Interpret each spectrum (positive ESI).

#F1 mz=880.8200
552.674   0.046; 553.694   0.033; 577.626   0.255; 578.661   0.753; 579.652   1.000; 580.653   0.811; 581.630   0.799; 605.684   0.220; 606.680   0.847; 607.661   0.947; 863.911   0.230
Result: Tentative composition C55H108NO6+. The selected precursor is its M+2 isotope peak. Eluted at 1728 s.

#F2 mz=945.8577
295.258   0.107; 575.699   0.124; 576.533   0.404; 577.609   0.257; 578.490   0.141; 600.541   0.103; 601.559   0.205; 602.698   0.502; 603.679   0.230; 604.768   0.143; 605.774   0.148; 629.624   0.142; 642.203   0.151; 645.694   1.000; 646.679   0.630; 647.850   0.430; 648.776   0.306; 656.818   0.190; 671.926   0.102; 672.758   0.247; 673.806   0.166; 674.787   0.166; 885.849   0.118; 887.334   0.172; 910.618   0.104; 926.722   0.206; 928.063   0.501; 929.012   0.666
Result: Tentative composition C59H113N2O6+. This ion alone may not settle the call. Eluted at 1728 s.

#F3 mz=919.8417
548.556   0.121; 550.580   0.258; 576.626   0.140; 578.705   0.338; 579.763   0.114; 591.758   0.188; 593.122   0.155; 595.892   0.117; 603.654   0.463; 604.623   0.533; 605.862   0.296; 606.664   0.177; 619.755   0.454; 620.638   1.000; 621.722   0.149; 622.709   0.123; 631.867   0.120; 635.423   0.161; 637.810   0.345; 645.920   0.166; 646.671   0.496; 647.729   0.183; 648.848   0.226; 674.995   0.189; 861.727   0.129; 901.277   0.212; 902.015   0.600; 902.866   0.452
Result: Tentative composition C57H111N2O6+. This ion alone may not settle the call. Eluted at 1729 s.

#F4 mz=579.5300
95.085   0.327 (C7H11+); 96.089   0.016; 97.101   0.139 (C7H13+); 109.101   0.250 (C8H13+); 110.104   0.015; 111.117   0.067 (C8H15+); 121.101   0.022 (C9H13+); 123.117   0.153 (C9H15+); 125.132   0.024 (C9H17+); 135.117   0.017 (C10H15+); 137.133   0.076 (C10H17+); 149.133   0.010; 151.148   0.032 (C11H19+); 165.164   0.024 (C12H21+); 221.226   0.025 (C16H29+); 239.237   0.120 (C16H31O+); 240.240   0.013; 249.258   0.019 (C18H33+); 265.253   0.016 (C18H33O+); 266.256   0.019; 267.268   0.064 (C18H35O+); 579.534   1.000 (C37H71O4+ (precursor))
Result: Tentative composition C37H71O4+. Eluted at 1729 s.

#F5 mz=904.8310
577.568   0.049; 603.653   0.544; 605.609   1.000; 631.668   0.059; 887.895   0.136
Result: Tentative composition C57H110NO6+. A better scan would help confirm this. Eluted at 1732 s.

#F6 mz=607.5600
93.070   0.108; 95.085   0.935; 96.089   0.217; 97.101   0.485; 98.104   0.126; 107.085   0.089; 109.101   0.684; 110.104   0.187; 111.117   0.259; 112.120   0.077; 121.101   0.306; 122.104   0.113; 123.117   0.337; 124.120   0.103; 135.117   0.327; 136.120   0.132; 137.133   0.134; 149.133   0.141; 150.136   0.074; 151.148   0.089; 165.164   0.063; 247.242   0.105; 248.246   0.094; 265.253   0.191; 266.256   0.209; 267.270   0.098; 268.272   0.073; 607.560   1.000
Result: Low-mass fragments fit 165.164 C12H21+, 151.148 C11H19+, 149.133 C11H17+, 137.133 C10H17+, 135.117 C10H15+, 123.117 C9H15+, 121.101 C9H13+, 111.117 C8H15+, 109.101 C8H13+, 107.085 C8H11+, 97.101 C7H13+, 95.085 C7H11+, 93.070 C7H9+. No formula scored well. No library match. Eluted at 1732 s.

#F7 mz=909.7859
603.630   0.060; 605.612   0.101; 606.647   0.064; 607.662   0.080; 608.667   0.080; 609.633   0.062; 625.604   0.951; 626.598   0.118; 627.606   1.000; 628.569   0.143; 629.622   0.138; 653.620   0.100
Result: Ion C57H106NaO6+, likely [M+Na]+ of C57H106O6; structure open. A better scan would help confirm this. Eluted at 1736 s.

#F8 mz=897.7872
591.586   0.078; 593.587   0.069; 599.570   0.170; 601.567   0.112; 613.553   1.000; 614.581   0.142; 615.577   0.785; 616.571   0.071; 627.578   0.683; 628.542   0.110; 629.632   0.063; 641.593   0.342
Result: Tentative composition C56H106NaO6+. A better scan would help confirm this. Eluted at 1755 s.

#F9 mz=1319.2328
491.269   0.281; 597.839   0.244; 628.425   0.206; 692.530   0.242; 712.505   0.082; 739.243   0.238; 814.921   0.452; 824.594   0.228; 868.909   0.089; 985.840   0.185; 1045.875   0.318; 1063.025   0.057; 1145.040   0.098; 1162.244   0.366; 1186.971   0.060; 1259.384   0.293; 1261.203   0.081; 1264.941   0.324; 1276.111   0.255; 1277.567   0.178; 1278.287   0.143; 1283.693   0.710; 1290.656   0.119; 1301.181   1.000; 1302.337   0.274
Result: The ion is C90H160NO4+. This ion alone may not settle the call. Some main peaks are unassigned, so the spectrum may be mixed. Eluted at 1760 s.

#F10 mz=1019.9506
95.085   0.113 (C7H11+); 97.101   0.044 (C7H13+); 107.085   0.045 (C8H11+); 109.101   0.096 (C8H13+); 121.101   0.073 (C9H13+); 123.117   0.068 (C9H15+); 133.101   0.051 (C10H13+); 135.117   0.122 (C10H15+); 147.117   0.139 (C11H15+); 149.133   0.111 (C11H17+); 161.132   0.112 (C12H17+); 163.148   0.063 (C12H19+); 175.148   0.084 (C13H19+); 189.164   0.046 (C14H21+); 219.211   0.049 (C16H27+); 243.211   0.054 (C18H27+); 247.242   0.052 (C18H31+); 257.226   0.040 (C19H29+); 259.242   0.056 (C19H31+); 287.274   0.057 (C21H35+); 367.336   0.042 (C27H43+); 369.352   0.365 (C27H45+); 689.622   0.091 (C48H81O2+); 697.668   0.058 (C51H85+); 731.669   0.046 (C51H87O2+); 737.697   0.123 (C54H89+); 743.674   0.064 (C52H87O2+); 1019.951   1.000 (C72H123O2+ (precursor))
Result: Ion C72H123O2+, likely [M+H]+ of C72H122O2; structure open. A better scan would help confirm this. Eluted at 1760 s.
Structure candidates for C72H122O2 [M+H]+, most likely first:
  CC(C)CCCC(C)C1CCC2C3CC=C4CC(CCCCCCCCC=CCCCCCCCC(=O)OC5CCC6(C)C(=CCC7C6CCC6(C)C(C(C)CCCC(C)C)CCC76)C5)CCC4(C)C3CCC12C (0.25)
  not listed (0.75)

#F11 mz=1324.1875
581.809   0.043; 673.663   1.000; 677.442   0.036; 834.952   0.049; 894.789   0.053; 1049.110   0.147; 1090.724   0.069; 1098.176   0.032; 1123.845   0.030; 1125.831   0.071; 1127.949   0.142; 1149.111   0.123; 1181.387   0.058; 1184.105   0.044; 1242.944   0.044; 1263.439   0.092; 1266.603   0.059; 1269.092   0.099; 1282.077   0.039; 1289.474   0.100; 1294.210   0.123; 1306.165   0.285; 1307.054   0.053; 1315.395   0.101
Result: The ion is C90H156NaO4+. This ion alone may not settle the call. Some main peaks are unassigned, so the spectrum may be mixed. Eluted at 1765 s.

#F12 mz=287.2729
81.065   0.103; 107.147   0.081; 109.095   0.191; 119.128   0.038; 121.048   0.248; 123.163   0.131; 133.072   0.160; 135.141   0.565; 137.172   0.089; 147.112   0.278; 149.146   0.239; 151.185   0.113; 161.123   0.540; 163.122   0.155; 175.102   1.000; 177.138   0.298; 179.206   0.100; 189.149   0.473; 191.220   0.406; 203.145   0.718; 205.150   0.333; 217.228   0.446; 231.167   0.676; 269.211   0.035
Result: The ion is C21H35+. A better scan would help confirm this. Some main peaks are unassigned, so the spectrum may be mixed. Eluted at 1765 s.

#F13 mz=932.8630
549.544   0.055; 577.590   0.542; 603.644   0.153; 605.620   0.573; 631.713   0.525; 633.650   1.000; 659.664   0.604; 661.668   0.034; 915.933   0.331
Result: Tentative composition C59H114NO6+. Eluted at 1767 s.

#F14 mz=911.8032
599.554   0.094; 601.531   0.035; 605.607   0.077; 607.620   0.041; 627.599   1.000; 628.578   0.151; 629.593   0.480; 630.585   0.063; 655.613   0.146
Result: The ion is C57H108NaO6+. A better scan would help confirm this. Eluted at 1771 s.

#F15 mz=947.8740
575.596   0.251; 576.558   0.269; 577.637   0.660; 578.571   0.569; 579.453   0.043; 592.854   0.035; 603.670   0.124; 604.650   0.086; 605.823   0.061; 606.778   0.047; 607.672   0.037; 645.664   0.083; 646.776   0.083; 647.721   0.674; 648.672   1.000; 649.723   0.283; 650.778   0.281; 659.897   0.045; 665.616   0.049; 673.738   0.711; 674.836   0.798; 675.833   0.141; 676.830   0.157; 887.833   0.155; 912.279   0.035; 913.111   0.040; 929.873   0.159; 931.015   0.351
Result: Tentative composition C59H115N2O6+. A better scan would help confirm this. Eluted at 1773 s.

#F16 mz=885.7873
573.546   0.053 (C35H73O5+); 579.554   0.086; 601.557   1.000 (C40H73O3+); 602.535   0.077; 607.621   0.052; 629.593   0.595; 630.677   0.045
Result: Ion C55H106NaO6+, likely [M+Na]+ of C55H106O6; structure open. A better scan would help confirm this. Eluted at 1775 s.

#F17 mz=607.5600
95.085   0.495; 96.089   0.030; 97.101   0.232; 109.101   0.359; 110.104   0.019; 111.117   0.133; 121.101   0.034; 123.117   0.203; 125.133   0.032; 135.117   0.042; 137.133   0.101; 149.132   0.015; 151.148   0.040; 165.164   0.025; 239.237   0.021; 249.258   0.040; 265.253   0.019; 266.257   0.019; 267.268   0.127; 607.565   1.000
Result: Low-mass fragments fit 165.164 C12H21+, 151.148 C11H19+, 137.133 C10H17+, 135.117 C10H15+, 125.133 C9H17+, 123.117 C9H15+, 121.101 C9H13+, 111.117 C8H15+, 109.101 C8H13+, 97.101 C7H13+, 95.085 C7H11+. No formula scored well. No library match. Eluted at 1775 s.

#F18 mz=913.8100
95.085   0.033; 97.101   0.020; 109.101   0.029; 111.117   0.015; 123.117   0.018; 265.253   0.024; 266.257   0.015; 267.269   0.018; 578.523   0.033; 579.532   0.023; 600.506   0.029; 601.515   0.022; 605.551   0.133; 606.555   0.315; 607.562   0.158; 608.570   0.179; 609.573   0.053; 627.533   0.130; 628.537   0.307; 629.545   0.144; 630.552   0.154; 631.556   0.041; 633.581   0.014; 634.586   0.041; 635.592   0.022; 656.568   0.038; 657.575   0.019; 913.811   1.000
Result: Tentative composition C57H108NaO6+. Eluted at 1776 s.

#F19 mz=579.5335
95.085   0.491 (C7H11+); 97.101   0.192 (C7H13+); 109.101   0.340 (C8H13+); 111.117   0.094 (C8H15+); 123.117   0.201 (C9H15+); 125.132   0.030 (C9H17+); 137.133   0.098 (C10H17+); 151.148   0.042 (C11H19+); 165.164   0.027 (C12H21+); 221.227   0.031 (C16H29+); 239.237   0.140 (C16H31O+); 249.258   0.020 (C18H33+); 267.268   0.078 (C18H35O+); 579.534   1.000 (C37H71O4+ (precursor))
Result: Tentative composition C37H71O4+. Eluted at 1778 s.

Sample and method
Organism or sample type: Homo sapiens
Instrument: LTQ Velos ETD
Study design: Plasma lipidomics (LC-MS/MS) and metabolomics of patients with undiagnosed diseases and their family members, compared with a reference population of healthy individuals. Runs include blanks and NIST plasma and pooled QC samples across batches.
Material: blood plasma
Method: LC-MS/MS lipidomics, positive mode
Clinical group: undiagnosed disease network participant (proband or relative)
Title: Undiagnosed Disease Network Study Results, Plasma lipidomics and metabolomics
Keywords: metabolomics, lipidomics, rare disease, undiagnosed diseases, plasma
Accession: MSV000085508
